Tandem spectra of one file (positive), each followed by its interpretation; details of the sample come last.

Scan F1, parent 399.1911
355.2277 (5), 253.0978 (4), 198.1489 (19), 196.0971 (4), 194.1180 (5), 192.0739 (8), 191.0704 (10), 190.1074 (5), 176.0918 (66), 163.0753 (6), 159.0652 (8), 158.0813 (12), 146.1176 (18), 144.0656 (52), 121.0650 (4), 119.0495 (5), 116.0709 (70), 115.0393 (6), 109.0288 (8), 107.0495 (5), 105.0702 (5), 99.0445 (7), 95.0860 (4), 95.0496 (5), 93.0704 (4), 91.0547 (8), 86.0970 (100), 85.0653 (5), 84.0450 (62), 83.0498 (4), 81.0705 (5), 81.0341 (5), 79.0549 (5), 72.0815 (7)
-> Ion formula probably C22H27N2O5+. This scan alone may not settle the call. Eluted at 10.8 min.
Annotated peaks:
- 72.0815 C4H10N+
- 79.0549 C6H7+
- 81.0341 C5H5O+
- 81.0705 C6H9+
- 83.0498 C5H7O+
- 84.0450 C4H6NO+
- 85.0653 C5H9O+
- 86.0970 C5H12N+
- 91.0547 C7H7+
- 93.0704 C7H9+
- 95.0496 C6H7O+
- 95.0860 C7H11+
- 99.0445 C5H7O2+
- 105.0702 C8H9+
- 107.0495 C7H7O+
- 109.0288 C6H5O2+
- 115.0393 C5H7O3+
- 116.0709 C5H10NO2+
- 119.0495 C8H7O+
- 121.0650 C8H9O+
- 144.0656 C6H10NO3+
- 146.1176 C7H16NO2+
- 158.0813 C7H12NO3+
- 159.0652 C7H11O4+
- 163.0753 C10H11O2+
- 176.0918 C7H14NO4+
- 190.1074 C8H16NO4+
- 191.0704 C11H11O3+
- 194.1180 C11H16NO2+
- 196.0971 C10H14NO3+
- 198.1489 C11H20NO2+
- 253.0978 C15H13N2O2+

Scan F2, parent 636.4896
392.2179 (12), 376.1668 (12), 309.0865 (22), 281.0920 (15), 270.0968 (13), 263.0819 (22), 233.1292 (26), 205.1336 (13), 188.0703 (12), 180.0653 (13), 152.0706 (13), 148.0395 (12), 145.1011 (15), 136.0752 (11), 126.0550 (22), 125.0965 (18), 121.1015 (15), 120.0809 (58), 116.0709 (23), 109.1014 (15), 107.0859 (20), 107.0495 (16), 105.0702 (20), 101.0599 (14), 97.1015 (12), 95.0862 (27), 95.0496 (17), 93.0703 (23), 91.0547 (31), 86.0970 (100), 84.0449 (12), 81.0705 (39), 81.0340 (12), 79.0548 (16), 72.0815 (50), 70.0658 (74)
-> Small ions: 152.0706 C8H10NO2+, 145.1011 C11H13+, 126.0550 C6H8NO2+, 125.0965 C8H13O+, 121.1015 C9H13+, 120.0809 C8H10N+, 116.0709 C5H10NO2+, 109.1014 C8H13+, 107.0859 C8H11+, 107.0495 C7H7O+, 105.0702 C8H9+, 101.0599 C5H9O2+, 97.1015 C7H13+, 95.0862 C7H11+, 95.0496 C6H7O+, 93.0703 C7H9+, 91.0547 C7H7+, 86.0970 C5H12N+, 84.0449 C4H6NO+, 81.0705 C6H9+, 81.0340 C5H5O+, 79.0548 C6H7+. Often a marker: 120.0809 (phenylalanine immonium), 91.0547 (benzyl or tropylium), 86.0970 (leucine or isoleucine immonium); isomers are possible. Formula: undetermined. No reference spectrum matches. Eluted at 10.8 min.

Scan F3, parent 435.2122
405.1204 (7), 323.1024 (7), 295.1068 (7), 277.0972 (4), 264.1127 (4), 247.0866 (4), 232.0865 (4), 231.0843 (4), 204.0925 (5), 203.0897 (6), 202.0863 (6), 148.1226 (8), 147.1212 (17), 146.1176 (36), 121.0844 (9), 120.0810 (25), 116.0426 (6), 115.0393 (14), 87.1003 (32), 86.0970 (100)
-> Small ions: 146.1176 C7H16NO2+, 120.0810 C8H10N+, 115.0393 C5H7O3+, 86.0970 C5H12N+. Often a marker: 120.0810 (phenylalanine immonium); isomers are possible. Formula: undetermined. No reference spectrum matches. Eluted at 10.9 min.

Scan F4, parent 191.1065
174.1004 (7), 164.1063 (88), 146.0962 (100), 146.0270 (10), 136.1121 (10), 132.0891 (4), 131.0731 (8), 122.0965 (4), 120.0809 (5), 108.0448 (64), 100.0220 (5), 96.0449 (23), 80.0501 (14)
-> Ion formula probably C12H15O2+. This scan alone may not settle the call. Much of the strong signal is not assigned to this ion. Eluted at 10.9 min.

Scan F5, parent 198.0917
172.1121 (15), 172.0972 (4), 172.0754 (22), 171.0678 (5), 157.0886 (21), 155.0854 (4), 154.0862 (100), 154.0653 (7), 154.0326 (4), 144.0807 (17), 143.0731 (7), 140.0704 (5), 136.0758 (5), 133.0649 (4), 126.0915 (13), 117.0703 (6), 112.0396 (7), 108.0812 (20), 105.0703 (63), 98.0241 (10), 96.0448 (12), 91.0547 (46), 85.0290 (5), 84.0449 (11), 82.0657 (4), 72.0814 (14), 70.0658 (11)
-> Small ions: 144.0807 C10H10N+, 117.0703 C9H9+, 105.0703 C8H9+, 91.0547 C7H7+. Often a marker: 91.0547 (benzyl or tropylium); isomers are possible. Formula: undetermined. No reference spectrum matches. Eluted at 10.9 min.

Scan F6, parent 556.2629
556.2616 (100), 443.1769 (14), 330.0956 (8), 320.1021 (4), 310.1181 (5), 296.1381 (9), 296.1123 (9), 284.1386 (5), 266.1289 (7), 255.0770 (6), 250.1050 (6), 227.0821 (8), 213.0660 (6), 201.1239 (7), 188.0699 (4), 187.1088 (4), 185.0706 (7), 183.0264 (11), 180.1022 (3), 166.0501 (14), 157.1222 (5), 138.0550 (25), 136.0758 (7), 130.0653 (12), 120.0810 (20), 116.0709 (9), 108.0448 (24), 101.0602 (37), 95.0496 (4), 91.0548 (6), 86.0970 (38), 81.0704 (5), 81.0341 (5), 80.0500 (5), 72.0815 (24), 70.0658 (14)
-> Small ions: 157.1222 C9H17O2+, 138.0550 C7H8NO2+, 136.0758 C8H10NO+, 130.0653 C9H8N+, 120.0810 C8H10N+, 116.0709 C5H10NO2+, 108.0448 C6H6NO+, 101.0602 C5H9O2+, 95.0496 C6H7O+, 91.0548 C7H7+, 86.0970 C5H12N+, 81.0704 C6H9+, 80.0500 C5H6N+. Often a marker: 136.0758 (tyrosine immonium), 130.0653 (indole methylene), 120.0810 (phenylalanine immonium); isomers are possible. Formula: undetermined. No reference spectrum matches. Eluted at 10.9 min.

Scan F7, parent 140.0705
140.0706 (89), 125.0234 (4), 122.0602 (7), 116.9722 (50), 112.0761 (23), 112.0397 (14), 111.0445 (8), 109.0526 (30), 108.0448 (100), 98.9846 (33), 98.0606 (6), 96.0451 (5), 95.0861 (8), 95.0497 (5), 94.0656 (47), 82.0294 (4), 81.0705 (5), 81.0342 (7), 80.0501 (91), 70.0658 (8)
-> Ion C7H10NO2+, likely [M+H]+ of C7H9NO2; structure open. Eluted at 11.0 min.
Annotated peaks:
- 70.0658 C4H8N+ (C3H2O2 lost)
- 80.0501 C5H6N+ (C2H4O2 lost)
- 81.0342 C5H5O+ (C2H5NO lost)
- 81.0705 C6H9+ (CHNO2 lost)
- 82.0294 C4H4NO+ (C3H6O lost)
- 94.0656 C6H8N+ (CH2O2 lost)
- 95.0497 C6H7O+ (CH3NO lost)
- 96.0451 C5H6NO+ (C2H4O lost)
- 98.0606 C5H8NO+ (C2H2O lost)
- 108.0448 C6H6NO+ (CH4O lost)
- 109.0526 C6H7NO+•
- 111.0445 C6H7O2+ (CH3N lost)
- 112.0397 C5H6NO2+ (C2H4 lost)
- 112.0761 C6H10NO+ (CO lost)
- 122.0602 C7H8NO+ (H2O lost)
- 140.0706 C7H10NO2+ precursor

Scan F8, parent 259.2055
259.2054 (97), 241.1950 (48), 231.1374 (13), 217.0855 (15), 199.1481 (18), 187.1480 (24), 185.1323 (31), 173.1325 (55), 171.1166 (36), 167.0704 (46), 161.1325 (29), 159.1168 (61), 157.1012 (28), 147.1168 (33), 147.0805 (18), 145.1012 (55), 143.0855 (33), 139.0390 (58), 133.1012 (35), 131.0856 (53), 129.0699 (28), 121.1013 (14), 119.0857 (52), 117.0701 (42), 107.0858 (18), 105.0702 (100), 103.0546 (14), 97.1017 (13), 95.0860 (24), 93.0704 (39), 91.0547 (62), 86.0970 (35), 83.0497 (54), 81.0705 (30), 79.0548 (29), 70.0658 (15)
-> Losses from the precursor: H2O to 241.1950. Small ions: 173.1325 C13H17+, 161.1325 C12H17+, 159.1168 C12H15+, 157.1012 C12H13+, 147.1168 C11H15+, 145.1012 C11H13+, 143.0855 C11H11+, 133.1012 C10H13+, 131.0856 C10H11+, 129.0699 C10H9+, 121.1013 C9H13+, 119.0857 C9H11+, 117.0701 C9H9+, 107.0858 C8H11+, 105.0702 C8H9+, 103.0546 C8H7+, 97.1017 C7H13+, 95.0860 C7H11+, 93.0704 C7H9+, 91.0547 C7H7+, 83.0497 C5H7O+, 81.0705 C6H9+, 79.0548 C6H7+. Often a marker: 91.0547 (benzyl or tropylium); isomers are possible. Formula: undetermined. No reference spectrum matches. Eluted at 11.0 min.

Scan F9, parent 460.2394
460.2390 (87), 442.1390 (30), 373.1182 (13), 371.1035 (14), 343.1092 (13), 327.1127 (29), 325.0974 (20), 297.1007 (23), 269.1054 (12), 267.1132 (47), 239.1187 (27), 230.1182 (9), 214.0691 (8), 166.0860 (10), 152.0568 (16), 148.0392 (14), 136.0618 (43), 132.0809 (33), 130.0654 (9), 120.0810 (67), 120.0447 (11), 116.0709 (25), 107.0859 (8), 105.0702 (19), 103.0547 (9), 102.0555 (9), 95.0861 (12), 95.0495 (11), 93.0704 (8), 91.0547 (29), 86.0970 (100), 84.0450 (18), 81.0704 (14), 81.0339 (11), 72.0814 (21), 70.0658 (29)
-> Ion formula probably C19H34N5O8+. The call may need more than this one scan. Eluted at 11.0 min.
Annotated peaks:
- 70.0658 C4H8N+
- 72.0814 C4H10N+
- 81.0339 C5H5O+
- 81.0704 C6H9+
- 84.0450 C4H6NO+
- 86.0970 C5H12N+
- 91.0547 C7H7+
- 93.0704 C7H9+
- 95.0495 C6H7O+
- 95.0861 C7H11+
- 102.0555 C4H8NO2+
- 103.0547 C8H7+
- 105.0702 C8H9+
- 107.0859 C8H11+
- 116.0709 C5H10NO2+
- 120.0447 C7H6NO+
- 120.0810 C8H10N+
- 130.0654 C9H8N+
- 132.0809 C9H10N+
- 136.0618 C5H6N5+
- 148.0392 C8H6NO2+
- 152.0568 C5H6N5O+
- 166.0860 C9H12NO2+
- 230.1182 C14H16NO2+
- 239.1187 C15H15N2O+
- 267.1132 C16H15N2O2+
- 269.1054 C16H15NO3+•
- 297.1007 C17H15NO4+•
- 460.2390 C19H34N5O8+ precursor

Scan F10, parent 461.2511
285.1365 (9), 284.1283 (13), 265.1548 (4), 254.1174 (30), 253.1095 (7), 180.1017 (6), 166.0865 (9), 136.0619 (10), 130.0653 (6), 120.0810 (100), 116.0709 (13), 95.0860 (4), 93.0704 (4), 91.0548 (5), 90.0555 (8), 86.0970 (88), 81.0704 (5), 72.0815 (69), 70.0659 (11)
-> Small ions: 136.0619 C5H6N5+, 130.0653 C9H8N+, 120.0810 C8H10N+, 116.0709 C5H10NO2+, 90.0555 C3H8NO2+, 86.0970 C5H12N+, 81.0704 C6H9+. Often a marker: 120.0810 (phenylalanine immonium), 86.0970 (leucine or isoleucine immonium); isomers are possible. Formula: undetermined. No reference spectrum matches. Eluted at 11.0 min.

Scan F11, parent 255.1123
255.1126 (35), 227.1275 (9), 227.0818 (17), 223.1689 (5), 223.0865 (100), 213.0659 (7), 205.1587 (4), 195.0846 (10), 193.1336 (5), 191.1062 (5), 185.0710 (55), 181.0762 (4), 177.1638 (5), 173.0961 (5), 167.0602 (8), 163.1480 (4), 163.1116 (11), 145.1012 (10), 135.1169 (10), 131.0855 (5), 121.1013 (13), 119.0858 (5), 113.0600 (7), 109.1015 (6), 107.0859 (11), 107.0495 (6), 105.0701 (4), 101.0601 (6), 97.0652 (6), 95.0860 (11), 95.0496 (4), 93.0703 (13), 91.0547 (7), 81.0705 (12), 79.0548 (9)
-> Losses from the precursor: C2H4 to 227.0818, CH4O to 223.0865. Small ions: 145.1012 C11H13+, 135.1169 C10H15+, 131.0855 C10H11+, 121.1013 C9H13+, 113.0600 C6H9O2+, 109.1015 C8H13+, 107.0859 C8H11+, 107.0495 C7H7O+, 101.0601 C5H9O2+, 97.0652 C6H9O+, 95.0860 C7H11+, 93.0703 C7H9+, 91.0547 C7H7+, 81.0705 C6H9+, 79.0548 C6H7+. Tentative formulas, best first: C15H15N2O2+ 0.39. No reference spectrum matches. Eluted at 11.0 min.

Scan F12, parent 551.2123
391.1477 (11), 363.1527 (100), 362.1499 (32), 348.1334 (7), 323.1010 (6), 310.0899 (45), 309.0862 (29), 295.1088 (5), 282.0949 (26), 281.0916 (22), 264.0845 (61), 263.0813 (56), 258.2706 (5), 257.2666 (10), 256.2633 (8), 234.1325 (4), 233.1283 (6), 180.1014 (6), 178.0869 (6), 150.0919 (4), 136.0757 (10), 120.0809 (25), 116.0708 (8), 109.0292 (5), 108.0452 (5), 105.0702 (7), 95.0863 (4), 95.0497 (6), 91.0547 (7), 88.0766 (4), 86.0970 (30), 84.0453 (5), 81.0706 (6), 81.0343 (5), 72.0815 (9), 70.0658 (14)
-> Small ions: 136.0757 C8H10NO+, 120.0809 C8H10N+, 116.0708 C5H10NO2+, 105.0702 C8H9+, 95.0497 C6H7O+, 91.0547 C7H7+, 86.0970 C5H12N+. Often a marker: 120.0809 (phenylalanine immonium), 86.0970 (leucine or isoleucine immonium); isomers are possible. Formula: undetermined. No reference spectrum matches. Eluted at 11.1 min.

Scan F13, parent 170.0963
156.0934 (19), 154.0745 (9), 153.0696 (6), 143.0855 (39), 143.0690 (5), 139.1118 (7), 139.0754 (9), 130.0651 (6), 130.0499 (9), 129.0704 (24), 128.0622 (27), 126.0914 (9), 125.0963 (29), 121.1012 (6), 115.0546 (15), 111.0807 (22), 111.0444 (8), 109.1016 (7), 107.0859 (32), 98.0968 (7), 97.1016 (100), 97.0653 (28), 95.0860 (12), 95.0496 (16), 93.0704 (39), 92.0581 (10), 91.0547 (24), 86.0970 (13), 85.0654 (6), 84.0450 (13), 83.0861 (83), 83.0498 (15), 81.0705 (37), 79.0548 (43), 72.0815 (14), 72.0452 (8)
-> Ion formula probably C12H12N+. May be an in-source fragment. Eluted at 11.1 min.

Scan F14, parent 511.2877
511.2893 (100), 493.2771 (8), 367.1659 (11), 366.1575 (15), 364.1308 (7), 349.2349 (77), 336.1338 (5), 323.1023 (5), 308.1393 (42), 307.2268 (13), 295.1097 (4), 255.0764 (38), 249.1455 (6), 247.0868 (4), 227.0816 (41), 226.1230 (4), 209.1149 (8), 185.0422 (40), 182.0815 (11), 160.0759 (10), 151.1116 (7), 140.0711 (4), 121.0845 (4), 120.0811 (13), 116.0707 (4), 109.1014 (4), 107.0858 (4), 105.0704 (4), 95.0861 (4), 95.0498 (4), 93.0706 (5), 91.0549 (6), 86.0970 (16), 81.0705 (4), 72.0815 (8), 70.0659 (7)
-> Losses from the precursor: C6H10O5 to 349.2349. Small ions: 151.1116 C10H15O+, 120.0811 C8H10N+, 116.0707 C5H10NO2+, 109.1014 C8H13+, 107.0858 C8H11+, 95.0498 C6H7O+, 91.0549 C7H7+, 86.0970 C5H12N+. Often a marker: 120.0811 (phenylalanine immonium); isomers are possible. Formula: undetermined. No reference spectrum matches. Eluted at 11.2 min.

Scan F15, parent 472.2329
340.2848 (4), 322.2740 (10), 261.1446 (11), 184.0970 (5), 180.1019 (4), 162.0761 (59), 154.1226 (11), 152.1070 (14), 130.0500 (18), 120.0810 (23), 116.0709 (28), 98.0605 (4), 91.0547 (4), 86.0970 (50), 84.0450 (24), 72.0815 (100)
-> Small ions: 162.0761 C6H12NO4+, 154.1226 C9H16NO+, 152.1070 C9H14NO+, 130.0500 C5H8NO3+, 120.0810 C8H10N+, 116.0709 C5H10NO2+, 86.0970 C5H12N+, 84.0450 C4H6NO+. Often a marker: 120.0810 (phenylalanine immonium), 86.0970 (leucine or isoleucine immonium), 84.0450 (glutamate or glutamine fragment); isomers are possible. Formula: undetermined. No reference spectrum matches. Eluted at 11.2 min.

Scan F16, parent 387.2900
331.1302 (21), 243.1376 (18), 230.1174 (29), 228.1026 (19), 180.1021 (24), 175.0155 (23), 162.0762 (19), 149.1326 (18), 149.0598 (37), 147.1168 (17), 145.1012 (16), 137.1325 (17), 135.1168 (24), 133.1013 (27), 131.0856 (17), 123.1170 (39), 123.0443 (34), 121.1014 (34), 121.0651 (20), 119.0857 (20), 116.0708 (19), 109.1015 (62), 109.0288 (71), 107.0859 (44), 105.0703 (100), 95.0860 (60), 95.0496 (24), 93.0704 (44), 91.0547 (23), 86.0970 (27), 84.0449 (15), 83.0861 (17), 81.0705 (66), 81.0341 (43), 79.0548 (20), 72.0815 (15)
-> Small ions: 162.0762 C6H12NO4+, 149.1326 C11H17+, 147.1168 C11H15+, 145.1012 C11H13+, 137.1325 C10H17+, 135.1168 C10H15+, 133.1013 C10H13+, 131.0856 C10H11+, 123.1170 C9H15+, 123.0443 C7H7O2+, 121.1014 C9H13+, 121.0651 C8H9O+, 119.0857 C9H11+, 116.0708 C5H10NO2+, 109.1015 C8H13+, 109.0288 C6H5O2+, 107.0859 C8H11+, 105.0703 C8H9+, 95.0860 C7H11+, 95.0496 C6H7O+, 93.0704 C7H9+, 91.0547 C7H7+, 86.0970 C5H12N+, 84.0449 C4H6NO+, 83.0861 C6H11+, 81.0705 C6H9+, 81.0341 C5H5O+, 79.0548 C6H7+. Often a marker: 91.0547 (benzyl or tropylium), 86.0970 (leucine or isoleucine immonium); isomers are possible. Formula: undetermined. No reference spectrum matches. Eluted at 11.2 min.

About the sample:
Acquired on: Q Exactive
Study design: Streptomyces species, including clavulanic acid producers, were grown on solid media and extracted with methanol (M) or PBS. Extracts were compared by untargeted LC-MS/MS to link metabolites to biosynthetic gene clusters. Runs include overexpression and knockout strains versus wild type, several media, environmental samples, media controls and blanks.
Run type: medium control
Extract: methanol
Dataset: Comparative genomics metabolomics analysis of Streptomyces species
